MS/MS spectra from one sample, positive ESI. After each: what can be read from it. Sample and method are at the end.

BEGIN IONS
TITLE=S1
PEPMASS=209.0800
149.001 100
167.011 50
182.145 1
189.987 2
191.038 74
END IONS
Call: Best ion formula, uncertain: C11H13O4+. This scan alone may not settle the call. Much of the strong signal is not assigned to this ion. It comes off at 10.6 min.

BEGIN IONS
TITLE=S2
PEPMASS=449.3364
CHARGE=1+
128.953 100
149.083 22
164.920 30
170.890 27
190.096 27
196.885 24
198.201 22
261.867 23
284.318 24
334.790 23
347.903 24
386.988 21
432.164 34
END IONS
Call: Best ion formula, uncertain: C26H45N2O4+. This scan alone may not settle the call. It comes off at 10.6 min.

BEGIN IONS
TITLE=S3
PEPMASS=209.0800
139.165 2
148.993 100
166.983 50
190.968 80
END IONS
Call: Best ion formula, uncertain: C11H13O4+. This scan alone may not settle the call. Much of the strong signal is not assigned to this ion. It comes off at 9.8 min.

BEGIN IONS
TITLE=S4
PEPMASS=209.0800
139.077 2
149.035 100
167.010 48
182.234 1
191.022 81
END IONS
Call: Probably not a sample metabolite as such: calcium adduct ion, CaC5H17N2O4+. Confidence 0.75. It comes off at 9.1 min.

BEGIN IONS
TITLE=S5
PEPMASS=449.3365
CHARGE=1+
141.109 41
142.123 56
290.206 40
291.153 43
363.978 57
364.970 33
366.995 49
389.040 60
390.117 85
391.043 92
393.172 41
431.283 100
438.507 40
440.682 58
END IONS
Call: Best ion formula, uncertain: C26H45N2O4+. This scan alone may not settle the call. Much of the strong signal is not assigned to this ion. It comes off at 10.7 min.

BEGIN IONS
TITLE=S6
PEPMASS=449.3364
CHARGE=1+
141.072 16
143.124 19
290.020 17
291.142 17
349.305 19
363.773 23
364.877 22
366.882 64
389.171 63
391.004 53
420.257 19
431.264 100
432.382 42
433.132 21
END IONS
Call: Best ion formula, uncertain: C26H45N2O4+. This scan alone may not settle the call. Much of the strong signal is not assigned to this ion. It comes off at 10.9 min.

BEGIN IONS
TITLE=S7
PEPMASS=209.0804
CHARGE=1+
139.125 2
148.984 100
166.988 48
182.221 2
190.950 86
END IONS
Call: Best ion formula, uncertain: C11H13O4+. This scan alone may not settle the call. Much of the strong signal is not assigned to this ion. It comes off at 9.5 min.

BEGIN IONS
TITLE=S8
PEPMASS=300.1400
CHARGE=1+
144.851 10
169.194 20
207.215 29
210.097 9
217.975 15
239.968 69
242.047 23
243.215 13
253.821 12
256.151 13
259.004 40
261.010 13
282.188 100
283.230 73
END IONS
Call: Mass differences fit CO2 to 256.151. It comes off at 10.1 min.

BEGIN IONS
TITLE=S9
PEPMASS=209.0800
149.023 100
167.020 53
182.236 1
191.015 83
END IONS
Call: Likely formula C11H12O4 ([M+H]+, ion C11H13O4+). Much of the strong signal is not assigned to this ion. It comes off at 9.3 min.

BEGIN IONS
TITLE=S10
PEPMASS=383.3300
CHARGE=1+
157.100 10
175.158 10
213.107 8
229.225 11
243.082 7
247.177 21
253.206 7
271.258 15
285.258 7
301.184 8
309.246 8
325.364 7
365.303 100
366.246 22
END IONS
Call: Best ion formula, uncertain: C27H43O+. This scan alone may not settle the call. It comes off at 8.8 min.

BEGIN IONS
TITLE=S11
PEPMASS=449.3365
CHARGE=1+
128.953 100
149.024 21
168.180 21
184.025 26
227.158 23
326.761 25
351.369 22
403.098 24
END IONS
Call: Best ion formula, uncertain: C26H45N2O4+. This scan alone may not settle the call. It comes off at 10.7 min.

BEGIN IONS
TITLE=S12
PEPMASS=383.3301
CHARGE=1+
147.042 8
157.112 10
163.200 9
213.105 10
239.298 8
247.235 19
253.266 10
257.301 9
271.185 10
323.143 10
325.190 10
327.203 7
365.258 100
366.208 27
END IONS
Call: Best ion formula, uncertain: C27H43O+. This scan alone may not settle the call. It comes off at 9.1 min.

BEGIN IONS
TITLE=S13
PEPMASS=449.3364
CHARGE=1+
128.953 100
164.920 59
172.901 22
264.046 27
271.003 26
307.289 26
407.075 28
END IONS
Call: Best ion formula, uncertain: C26H45N2O4+. This scan alone may not settle the call. It comes off at 10.8 min.

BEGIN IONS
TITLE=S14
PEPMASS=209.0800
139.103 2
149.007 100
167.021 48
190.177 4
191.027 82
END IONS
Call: Best ion formula, uncertain: C11H13O4+. This scan alone may not settle the call. Much of the strong signal is not assigned to this ion. It comes off at 9.9 min.

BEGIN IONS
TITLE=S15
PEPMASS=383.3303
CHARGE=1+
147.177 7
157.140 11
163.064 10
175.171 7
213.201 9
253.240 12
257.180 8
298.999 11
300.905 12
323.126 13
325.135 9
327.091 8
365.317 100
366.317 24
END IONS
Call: Best ion formula, uncertain: C27H43O+. It comes off at 9.6 min.

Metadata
Acquired on: LTQ Velos ETD
Run type: blank
Method: LC-MS/MS lipidomics, positive mode
Title: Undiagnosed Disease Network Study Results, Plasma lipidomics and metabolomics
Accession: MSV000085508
